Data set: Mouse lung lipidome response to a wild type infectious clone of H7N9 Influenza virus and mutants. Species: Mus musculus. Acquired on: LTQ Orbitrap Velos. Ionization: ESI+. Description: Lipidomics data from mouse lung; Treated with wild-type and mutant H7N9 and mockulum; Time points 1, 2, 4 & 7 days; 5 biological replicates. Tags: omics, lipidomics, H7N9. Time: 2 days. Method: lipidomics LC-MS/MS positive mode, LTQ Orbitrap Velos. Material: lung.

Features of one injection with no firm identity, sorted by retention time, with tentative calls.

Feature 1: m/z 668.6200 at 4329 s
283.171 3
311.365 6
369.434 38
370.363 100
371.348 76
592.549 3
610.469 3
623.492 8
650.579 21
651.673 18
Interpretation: Tentative composition C41H82NO5+. A better scan would help confirm this.

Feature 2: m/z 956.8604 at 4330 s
605.585 7 C40H77O3+
607.613 18
633.633 10 C46H81+
655.584 40 C40H79O6+
657.628 13
659.639 9
661.658 6
683.625 7
921.881 7
939.865 100 C61H113NO5+•
Interpretation: Tentative composition C61H114NO6+. A better scan would help confirm this. Estimated probability 0.76.

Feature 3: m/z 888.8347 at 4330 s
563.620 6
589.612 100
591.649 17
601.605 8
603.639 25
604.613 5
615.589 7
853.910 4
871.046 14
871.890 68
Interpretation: Tentative composition C57H110NO5+. A better scan would help confirm this.

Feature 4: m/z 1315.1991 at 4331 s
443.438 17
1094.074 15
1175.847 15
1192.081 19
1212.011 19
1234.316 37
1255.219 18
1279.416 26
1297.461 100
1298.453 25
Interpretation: Tentative composition C90H156NO4+. This ion alone may not settle the call.

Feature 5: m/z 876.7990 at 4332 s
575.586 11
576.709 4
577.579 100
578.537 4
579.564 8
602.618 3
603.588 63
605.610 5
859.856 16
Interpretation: Tentative composition C55H106NO6+. A better scan would help confirm this. Estimated probability 0.78.

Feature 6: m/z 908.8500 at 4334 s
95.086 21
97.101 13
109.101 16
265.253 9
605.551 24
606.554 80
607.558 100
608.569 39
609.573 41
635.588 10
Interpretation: Tentative composition C57H112NO6+. The selected precursor is its M+2 isotope peak.

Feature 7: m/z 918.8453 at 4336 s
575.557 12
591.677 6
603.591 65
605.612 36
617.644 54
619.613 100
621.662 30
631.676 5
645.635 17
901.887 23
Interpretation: Tentative composition C58H112NO6+.

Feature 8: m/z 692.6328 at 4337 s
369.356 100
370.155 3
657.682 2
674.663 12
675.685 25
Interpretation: Tentative composition C47H82NO2+. Much of the strong signal is not assigned to this ion.

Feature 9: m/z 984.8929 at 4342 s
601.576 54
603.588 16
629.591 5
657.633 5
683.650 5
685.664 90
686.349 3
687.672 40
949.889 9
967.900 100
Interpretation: Tentative composition C63H118NO6+.

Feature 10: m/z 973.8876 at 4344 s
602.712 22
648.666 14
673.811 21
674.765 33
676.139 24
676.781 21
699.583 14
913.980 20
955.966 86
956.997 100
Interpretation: Tentative composition C61H117N2O6+. This ion alone may not settle the call. Much of the strong signal is not assigned to this ion.

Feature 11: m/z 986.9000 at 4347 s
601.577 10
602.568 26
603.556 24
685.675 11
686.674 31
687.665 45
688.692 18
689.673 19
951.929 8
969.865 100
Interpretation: Tentative composition C63H118NO6+. The selected precursor is its M+2 isotope peak.

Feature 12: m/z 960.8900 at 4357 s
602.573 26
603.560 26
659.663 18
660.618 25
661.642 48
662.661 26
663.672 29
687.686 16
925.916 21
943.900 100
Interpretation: Tentative composition C61H118NO6+. A better scan would help confirm this.

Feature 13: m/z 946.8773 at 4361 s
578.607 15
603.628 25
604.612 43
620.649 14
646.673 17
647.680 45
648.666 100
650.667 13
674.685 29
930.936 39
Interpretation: Composition C60H116NO6+; not identified further.

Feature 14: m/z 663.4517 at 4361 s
327.077 2
383.141 15 C22H24O4P+
439.203 56 C26H32O4P+
495.266 100 C30H40O4P+
551.328 11 C34H48O4P+
Interpretation: Likely Tris(2,4-di-tert-butylphenyl)phosphate, CC(C)(C)c1ccc(OP(=O)(Oc2ccc(C(C)(C)C)cc2C(C)(C)C)Oc2ccc(C(C)(C)C)cc2C(C)(C)C)c(C(C)(C)C)c1 or a close isomer (C42H63O4P, [M+H]+). Likely class: Organic phosphoric acids and derivatives. Estimated probability 0.83.
Ranked candidates for C42H63O4P [M+H]+: 43% Tris(2,4-di-tert-butylphenyl)phosphate, CC(C)(C)c1ccc(OP(=O)(Oc2ccc(C(C)(C)C)cc2C(C)(C)C)Oc2ccc(C(C)(C)C)cc2C(C)(C)C)c(C(C)(C)C)c1; 3% tris(3,5-ditert-butylphenyl) phosphate, CC(C)(C)c1cc(OP(=O)(Oc2cc(C(C)(C)C)cc(C(C)(C)C)c2)Oc2cc(C(C)(C)C)cc(C(C)(C)C)c2)cc(C(C)(C)C)c1; 54% not listed

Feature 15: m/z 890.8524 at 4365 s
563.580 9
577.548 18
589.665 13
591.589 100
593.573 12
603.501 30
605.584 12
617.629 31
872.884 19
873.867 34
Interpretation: Tentative composition C57H112NO5+. A better scan would help confirm this.

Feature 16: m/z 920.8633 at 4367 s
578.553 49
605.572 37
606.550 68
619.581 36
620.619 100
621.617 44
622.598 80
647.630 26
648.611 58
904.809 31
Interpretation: Composition C58H114NO6+; not identified further.

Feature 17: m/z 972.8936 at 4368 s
575.552 9
601.574 86 C37H77O5+
603.576 25
671.684 11
673.685 100 C46H89O2+
675.663 72 C45H87O3+
699.762 10
701.790 5 C50H101+
937.965 10
955.953 78
Interpretation: Tentative composition C62H118NO6+.

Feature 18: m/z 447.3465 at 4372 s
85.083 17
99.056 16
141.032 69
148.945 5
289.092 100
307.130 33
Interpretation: Tentative composition C28H47O4+. A better scan would help confirm this. Much of the strong signal is not assigned to this ion.

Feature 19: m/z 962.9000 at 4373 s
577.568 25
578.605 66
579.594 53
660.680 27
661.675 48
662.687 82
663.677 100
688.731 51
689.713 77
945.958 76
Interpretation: Tentative composition C61H118NO6+. The selected precursor is its M+2 isotope peak.

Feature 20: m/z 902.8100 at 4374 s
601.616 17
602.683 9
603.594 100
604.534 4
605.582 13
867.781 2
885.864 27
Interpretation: Tentative composition C57H108NO6+. Estimated probability 0.83.

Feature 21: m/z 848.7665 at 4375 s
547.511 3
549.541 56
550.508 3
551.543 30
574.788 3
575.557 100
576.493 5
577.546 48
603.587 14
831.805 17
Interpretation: Composition C53H102NO6+; not identified further. A better scan would help confirm this.

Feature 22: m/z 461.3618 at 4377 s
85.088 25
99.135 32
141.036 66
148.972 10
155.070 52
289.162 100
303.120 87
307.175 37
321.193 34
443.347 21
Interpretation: By mass alone: 155.070 C8H11O3+.

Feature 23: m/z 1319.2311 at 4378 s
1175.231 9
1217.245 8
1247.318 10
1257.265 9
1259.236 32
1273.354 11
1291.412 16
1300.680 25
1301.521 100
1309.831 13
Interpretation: Tentative composition C90H160NO4+. This ion alone may not settle the call.

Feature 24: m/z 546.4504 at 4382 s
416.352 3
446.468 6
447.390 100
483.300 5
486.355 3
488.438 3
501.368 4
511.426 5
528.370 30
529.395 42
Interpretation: Tentative composition C34H60NO4+. A better scan would help confirm this.

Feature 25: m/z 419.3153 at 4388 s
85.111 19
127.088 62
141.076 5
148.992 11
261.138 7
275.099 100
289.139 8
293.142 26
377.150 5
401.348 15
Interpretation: Composition C26H43O4+; not identified further. A better scan would help confirm this. Much of the strong signal is not assigned to this ion.

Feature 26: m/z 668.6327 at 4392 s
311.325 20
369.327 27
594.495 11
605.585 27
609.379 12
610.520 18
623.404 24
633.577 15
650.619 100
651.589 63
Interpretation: Tentative composition C45H82NO2+. A better scan would help confirm this.

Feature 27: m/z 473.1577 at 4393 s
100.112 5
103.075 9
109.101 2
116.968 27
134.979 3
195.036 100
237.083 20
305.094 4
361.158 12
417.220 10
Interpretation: By mass alone: 103.075 C5H11O2+, 100.112 C6H14N+.

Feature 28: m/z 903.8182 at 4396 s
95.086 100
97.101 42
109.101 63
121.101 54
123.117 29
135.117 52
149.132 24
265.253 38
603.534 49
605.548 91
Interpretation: Tentative composition C57H108NO6+.

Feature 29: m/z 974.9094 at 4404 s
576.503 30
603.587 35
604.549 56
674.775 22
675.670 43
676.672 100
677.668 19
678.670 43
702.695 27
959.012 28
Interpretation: Tentative composition C62H120NO6+.

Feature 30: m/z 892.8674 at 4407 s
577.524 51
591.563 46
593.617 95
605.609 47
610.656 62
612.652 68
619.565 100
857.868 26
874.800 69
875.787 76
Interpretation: Tentative composition C57H114NO5+.
